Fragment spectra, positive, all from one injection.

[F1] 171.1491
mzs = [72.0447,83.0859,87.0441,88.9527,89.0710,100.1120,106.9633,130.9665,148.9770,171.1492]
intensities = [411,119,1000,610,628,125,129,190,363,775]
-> Likely formula C9H18N2O ([M+H]+, ion C9H19N2O+). Some main peaks are unassigned, so the spectrum may be mixed. RT = 5.8 min

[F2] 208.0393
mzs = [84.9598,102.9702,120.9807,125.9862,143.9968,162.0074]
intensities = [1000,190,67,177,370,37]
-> Likely calcium adduct ion: CaC7H10N3O2+. Confidence 0.80. RT = 5.8 min

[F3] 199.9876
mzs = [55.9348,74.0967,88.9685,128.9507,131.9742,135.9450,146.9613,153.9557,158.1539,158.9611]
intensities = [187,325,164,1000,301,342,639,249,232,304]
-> Reads as inorganic or metal-containing ion. Confidence 0.80. RT = 5.9 min

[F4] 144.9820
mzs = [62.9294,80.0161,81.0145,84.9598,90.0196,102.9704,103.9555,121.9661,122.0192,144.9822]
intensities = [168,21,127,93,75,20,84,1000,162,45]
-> Reads as inorganic or metal-containing ion. Confidence 0.80. RT = 5.9 min

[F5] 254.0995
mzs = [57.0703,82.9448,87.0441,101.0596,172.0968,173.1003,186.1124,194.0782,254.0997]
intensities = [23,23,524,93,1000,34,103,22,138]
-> [M+Na]+ of C10H17NO5; best candidate, uncertain: 2-[acetyl(2-acetyloxyethyl)amino]ethyl acetate, CC(=O)OCCN(CCOC(C)=O)C(C)=O. Class: Carboxylic acids and derivatives. Confidence 0.65. RT = 5.9 min.
Annotated peaks: 87.0441 = C4H7O2+ loss of C6H10NNaO3 | 101.0596 = C5H9O2+ loss of C5H8NNaO3 | 172.0968 = C8H14NO3+ loss of C2H3NaO2 | 186.1124 = C9H16NO3+ loss of CHNaO2 | 254.0997 = C10H17NNaO5+ precursor
Candidates for C10H17NO5 [M+Na]+, with the chance of each: 2-[acetyl(2-acetyloxyethyl)amino]ethyl acetate, CC(=O)OCCN(CCOC(C)=O)C(C)=O, p=0.65 | none of these, p=0.35

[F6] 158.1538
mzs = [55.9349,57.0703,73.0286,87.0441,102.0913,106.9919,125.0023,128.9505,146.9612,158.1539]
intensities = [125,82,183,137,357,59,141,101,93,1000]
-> Likely formula C9H19NO ([M+H]+, ion C9H20NO+). RT = 5.9 min

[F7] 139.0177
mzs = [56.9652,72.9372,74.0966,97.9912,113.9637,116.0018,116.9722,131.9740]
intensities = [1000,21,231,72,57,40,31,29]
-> Reads as inorganic or metal-containing ion. Confidence 0.80. RT = 5.9 min

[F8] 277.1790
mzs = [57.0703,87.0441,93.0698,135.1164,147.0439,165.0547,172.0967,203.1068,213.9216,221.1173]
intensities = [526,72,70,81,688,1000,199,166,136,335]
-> [M+H]+ of C17H24O3; best candidate, uncertain: 3,5-Di-tert-butyl-4-hydroxycinnamic acid, (E)-, CC(C)(C)c1cc(C=CC(=O)O)cc(C(C)(C)C)c1O. Class: Cinnamic acids and derivatives. Confidence 0.69. RT = 5.9 min.
Annotated peaks: 57.0703 = C4H9+ | 87.0441 = C4H7O2+ loss of C13H18O | 93.0698 = C7H9+ loss of C10H16O3 | 135.1164 = C10H15+ loss of C7H10O3 | 147.0439 = C9H7O2+ loss of C8H18O | 165.0547 = C9H9O3+ loss of C8H16 | 203.1068 = C13H15O2+ loss of C4H10O | 221.1173 = C13H17O3+ loss of C4H8
Candidates for C17H24O3 [M+H]+, with the chance of each: 3,5-Di-tert-butyl-4-hydroxycinnamic acid, (E)-, CC(C)(C)c1cc(C=CC(=O)O)cc(C(C)(C)C)c1O, p=0.69 | 6,8-ditert-butyl-2-hydroxy-2,3-dihydrochromen-4-one, CC(C)(C)c1cc2c(c(C(C)(C)C)c1)OC(O)CC2=O, p=0.04 | none of these, p=0.27

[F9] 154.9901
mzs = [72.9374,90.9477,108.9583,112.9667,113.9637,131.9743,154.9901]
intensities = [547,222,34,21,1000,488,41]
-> Reads as inorganic or metal-containing ion. Confidence 0.80. RT = 6.0 min

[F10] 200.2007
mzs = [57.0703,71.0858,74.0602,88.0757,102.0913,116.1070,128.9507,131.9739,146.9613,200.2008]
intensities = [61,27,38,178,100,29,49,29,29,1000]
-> Tentatively Dodecanamide, CCCCCCCCCCCC(N)=O or a related isomer (C12H25NO, [M+H]+). Confidence 0.64. RT = 6.0 min.
Annotated peaks: 57.0703 = C4H9+ loss of C8H17NO | 71.0858 = C5H11+ loss of C7H15NO | 74.0602 = C3H8NO+ loss of C9H18 | 88.0757 = C4H10NO+ loss of C8H16 | 102.0913 = C5H12NO+ loss of C7H14 | 116.1070 = C6H14NO+ loss of C6H12 | 200.2008 = C12H26NO+ precursor
Candidates for C12H25NO [M+H]+, with the chance of each: Dodecanamide, CCCCCCCCCCCC(N)=O, p=0.64 | none of these, p=0.36

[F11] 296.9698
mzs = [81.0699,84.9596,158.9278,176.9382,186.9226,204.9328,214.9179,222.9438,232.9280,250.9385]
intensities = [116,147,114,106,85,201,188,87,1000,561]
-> Reads as inorganic or metal-containing ion. Confidence 0.80. RT = 6.0 min

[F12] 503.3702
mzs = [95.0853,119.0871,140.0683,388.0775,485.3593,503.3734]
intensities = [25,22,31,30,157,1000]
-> Tentative composition C29H52NaO5+. Confidence 0.89. RT = 6.0 min.
Annotated peaks: 95.0853 = C7H11+ | 485.3593 = C29H50NaO4+ loss of H2O | 503.3734 = C29H52NaO5+ precursor
Candidates for C29H52O5 [M+Na]+, with the chance of each: CCCCCCCCCCCCC(O)CC1OC2OC3(C)CCC4C(C)CCC(C1C)C24OO3, p=0.33 | none of these, p=0.67

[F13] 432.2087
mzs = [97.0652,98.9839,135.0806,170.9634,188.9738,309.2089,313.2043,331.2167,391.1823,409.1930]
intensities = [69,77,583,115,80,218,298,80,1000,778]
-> Tentative composition C17H30N5O8+. This spectrum alone may not be enough to confirm it. Confidence 0.57. RT = 6.0 min.
Annotated peaks: 97.0652 = C6H9O+ | 135.0806 = C9H11O+ | 391.1823 = C15H27N4O8+ loss of C2H3N

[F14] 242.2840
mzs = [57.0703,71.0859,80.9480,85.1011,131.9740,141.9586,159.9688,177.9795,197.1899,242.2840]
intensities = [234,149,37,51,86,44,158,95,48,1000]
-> Ion formula C16H36N+; adduct and structure open. A better scan would help confirm this. RT = 6.1 min

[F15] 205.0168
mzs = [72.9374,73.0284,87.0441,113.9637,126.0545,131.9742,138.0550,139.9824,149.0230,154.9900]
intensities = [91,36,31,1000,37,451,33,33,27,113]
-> Reads as inorganic or metal-containing ion. Confidence 0.80. RT = 6.1 min

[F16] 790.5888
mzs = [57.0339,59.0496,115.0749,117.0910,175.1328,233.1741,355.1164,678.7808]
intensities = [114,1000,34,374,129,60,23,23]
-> Likely CC(O)COC(C)COC(C)COC(C)COC(C)COC(C)COC(C)COC(C)COC(C)COC(C)COC(C)COC(C)COC(C)CO (C39H80O14, [M+NH4]+). Confidence 0.77. RT = 6.1 min.
Annotated peaks: 57.0339 = C3H5O+ | 59.0496 = C3H7O+ | 117.0910 = C6H13O2+ | 175.1328 = C9H19O3+ | 233.1741 = C12H25O4+
Candidates for C39H80O14 [M+NH4]+, with the chance of each: CC(O)COC(C)COC(C)COC(C)COC(C)COC(C)COC(C)COC(C)COC(C)COC(C)COC(C)COC(C)COC(C)CO, p=0.77 | none of these, p=0.23

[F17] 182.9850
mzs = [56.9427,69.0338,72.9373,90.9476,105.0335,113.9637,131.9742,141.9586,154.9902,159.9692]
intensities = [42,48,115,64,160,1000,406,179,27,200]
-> Reads as inorganic or metal-containing ion. Confidence 0.80. RT = 6.2 min

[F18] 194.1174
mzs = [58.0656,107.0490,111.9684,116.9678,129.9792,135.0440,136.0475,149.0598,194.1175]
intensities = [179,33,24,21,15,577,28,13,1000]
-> [M]+ of C11H16NO2; best candidate, uncertain: (4-carboxyphenyl)methyl-trimethylazanium, C[N+](C)(C)Cc1ccc(C(=O)O)cc1. Confidence 0.58. RT = 6.2 min.
Annotated peaks: 58.0656 = C3H8N+ loss of C8H8O2 | 107.0490 = C7H7O+ loss of C4H9NO | 135.0440 = C8H7O2+ loss of C3H9N | 194.1175 = C11H16NO2+ precursor
Candidates for C11H16NO2 [M]+, with the chance of each: (4-carboxyphenyl)methyl-trimethylazanium, C[N+](C)(C)Cc1ccc(C(=O)O)cc1, p=0.58 | (3-carboxyphenyl)methyl-trimethylazanium, C[N+](C)(C)Cc1cccc(C(=O)O)c1, p=0.06 | none of these, p=0.36

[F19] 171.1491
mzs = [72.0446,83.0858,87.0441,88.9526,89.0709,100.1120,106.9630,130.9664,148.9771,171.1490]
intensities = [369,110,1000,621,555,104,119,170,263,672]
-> Likely formula C9H18N2O ([M+H]+, ion C9H19N2O+). Some main peaks are unassigned, so the spectrum may be mixed. RT = 6.2 min

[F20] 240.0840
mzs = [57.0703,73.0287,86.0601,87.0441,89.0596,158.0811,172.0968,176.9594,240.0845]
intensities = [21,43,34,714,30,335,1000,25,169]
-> Likely formula C9H15NO5 ([M+Na]+, ion C9H15NNaO5+). This ion alone may not settle the call. Confidence 0.83. RT = 6.2 min.
Annotated peaks: 73.0287 = C3H5O2+ loss of C6H10NNaO3 | 87.0441 = C4H7O2+ loss of C5H8NNaO3 | 158.0811 = C7H12NO3+ loss of C2H3NaO2 | 172.0968 = C8H14NO3+ loss of CHNaO2 | 240.0845 = C9H15NNaO5+ precursor

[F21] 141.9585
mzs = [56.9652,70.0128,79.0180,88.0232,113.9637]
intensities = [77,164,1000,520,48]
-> Reads as inorganic or metal-containing ion. A better scan would help confirm this. Confidence 0.78. RT = 6.2 min

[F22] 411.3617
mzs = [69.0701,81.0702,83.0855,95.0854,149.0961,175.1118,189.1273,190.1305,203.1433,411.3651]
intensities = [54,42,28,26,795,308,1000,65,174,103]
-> Tentatively CC(C)=CCCC(C)CCCC(C)=CCCC1(C)CCc2cc(C)c(C)c(C)c2O1 or a related isomer (C29H46O, [M+H]+). Confidence 0.51. RT = 6.2 min.
Annotated peaks: 69.0701 = C5H9+ | 81.0702 = C6H9+ | 149.0961 = C10H13O+ | 175.1118 = C12H15O+ | 189.1273 = C13H17O+ | 203.1433 = C14H19O+ | 411.3651 = C29H47O+ precursor
Candidates, with the chance of each: CC(C)=CCCC(C)CCCC(C)=CCCC1(C)CCc2cc(C)c(C)c(C)c2O1 as [M+H]+, p=0.09 | CC(C)=CCCC(C)CCCC(C)CCCC1(C)CCc2c(C)c(O)c(C)c(C)c2O1 as [M+H-H2O]+, p=0.06 | CC(C)=CCCC(C)CCCC(C)=CCCC1(C)CCc2c(C)cc(C)c(C)c2O1 as [M+H]+ (in silico), p=0.03 | none of these, p=0.82

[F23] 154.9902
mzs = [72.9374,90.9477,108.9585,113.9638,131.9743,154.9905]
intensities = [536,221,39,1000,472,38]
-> Reads as inorganic or metal-containing ion. Confidence 0.80. RT = 6.3 min

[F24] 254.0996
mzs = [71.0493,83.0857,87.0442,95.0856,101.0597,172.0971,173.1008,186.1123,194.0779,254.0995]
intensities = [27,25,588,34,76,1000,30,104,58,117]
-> [M+Na]+ of C10H17NO5; best candidate, uncertain: 2-[acetyl(2-acetyloxyethyl)amino]ethyl acetate, CC(=O)OCCN(CCOC(C)=O)C(C)=O. Confidence 0.64. RT = 6.3 min.
Annotated peaks: 87.0442 = C4H7O2+ loss of C6H10NNaO3 | 101.0597 = C5H9O2+ loss of C5H8NNaO3 | 172.0971 = C8H14NO3+ loss of C2H3NaO2 | 186.1123 = C9H16NO3+ loss of CHNaO2 | 194.0779 = C8H13NNaO3+ loss of C2H4O2 | 254.0995 = C10H17NNaO5+ precursor
Candidates for C10H17NO5 [M+Na]+, with the chance of each: 2-[acetyl(2-acetyloxyethyl)amino]ethyl acetate, CC(=O)OCCN(CCOC(C)=O)C(C)=O, p=0.64 | none of these, p=0.36

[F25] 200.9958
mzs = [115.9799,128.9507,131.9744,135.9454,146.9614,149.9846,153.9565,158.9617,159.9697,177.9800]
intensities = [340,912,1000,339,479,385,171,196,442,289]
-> Reads as inorganic or metal-containing ion. Confidence 0.80. RT = 6.3 min

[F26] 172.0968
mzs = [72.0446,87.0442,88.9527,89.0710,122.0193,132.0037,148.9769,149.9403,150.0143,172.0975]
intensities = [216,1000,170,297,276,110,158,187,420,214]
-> Tentative composition C8H14NO3+. RT = 6.3 min

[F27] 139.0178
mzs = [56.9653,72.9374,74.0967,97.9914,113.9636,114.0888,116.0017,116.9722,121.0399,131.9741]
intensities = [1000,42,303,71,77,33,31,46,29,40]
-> Reads as inorganic or metal-containing ion. Confidence 0.80. RT = 6.3 min

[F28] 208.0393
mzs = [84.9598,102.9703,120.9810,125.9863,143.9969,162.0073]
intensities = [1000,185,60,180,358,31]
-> Likely calcium adduct ion: CaC7H10N3O2+. Confidence 0.80. RT = 6.4 min

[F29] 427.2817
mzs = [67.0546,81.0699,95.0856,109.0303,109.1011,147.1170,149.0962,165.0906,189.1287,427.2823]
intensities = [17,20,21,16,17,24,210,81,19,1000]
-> Tentative composition C27H39O4+. A better scan would help confirm this. Confidence 0.77. RT = 6.4 min.
Annotated peaks: 67.0546 = C5H7+ | 81.0699 = C6H9+ | 95.0856 = C7H11+ | 109.1011 = C8H13+ | 147.1170 = C11H15+ | 149.0962 = C10H13O+ | 165.0906 = C10H13O2+ | 427.2823 = C27H39O4+ precursor

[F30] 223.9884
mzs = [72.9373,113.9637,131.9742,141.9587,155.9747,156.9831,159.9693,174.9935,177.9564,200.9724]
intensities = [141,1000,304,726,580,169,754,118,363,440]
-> Reads as inorganic or metal-containing ion. Confidence 0.80. RT = 6.4 min

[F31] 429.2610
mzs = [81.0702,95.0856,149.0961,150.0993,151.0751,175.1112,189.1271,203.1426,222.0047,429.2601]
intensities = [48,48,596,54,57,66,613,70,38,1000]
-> Tentative composition C19H42O8P+. This ion alone may not settle the call. Confidence 0.53. RT = 6.4 min.
Annotated peaks: 81.0702 = C6H9+ | 95.0856 = C7H11+ | 149.0961 = C10H13O+ | 151.0751 = C9H11O2+ | 175.1112 = C12H15O+ | 189.1271 = C13H17O+ | 203.1426 = C14H19O+ | 429.2601 = C19H42O8P+ precursor

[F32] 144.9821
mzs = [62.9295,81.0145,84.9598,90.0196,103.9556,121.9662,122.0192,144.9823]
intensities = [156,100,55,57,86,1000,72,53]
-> Reads as inorganic or metal-containing ion. A better scan would help confirm this. Confidence 0.78. RT = 6.4 min

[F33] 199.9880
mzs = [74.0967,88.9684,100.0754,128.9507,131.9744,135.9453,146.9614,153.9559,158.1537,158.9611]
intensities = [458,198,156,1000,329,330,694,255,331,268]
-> Reads as inorganic or metal-containing ion. Confidence 0.80. RT = 6.4 min

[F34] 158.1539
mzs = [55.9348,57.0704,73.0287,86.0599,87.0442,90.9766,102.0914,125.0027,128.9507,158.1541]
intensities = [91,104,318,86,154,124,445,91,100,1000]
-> Likely formula C9H19NO ([M+H]+, ion C9H20NO+). RT = 6.4 min

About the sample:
Organism or sample type: Mus musculus
Instrument: Q Exactive
Preparation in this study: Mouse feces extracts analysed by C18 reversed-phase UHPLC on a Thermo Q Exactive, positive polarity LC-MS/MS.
Genotype: wild type
Material: feces
Medium: low-fat diet
Title: SEED - Fpr1
MassIVE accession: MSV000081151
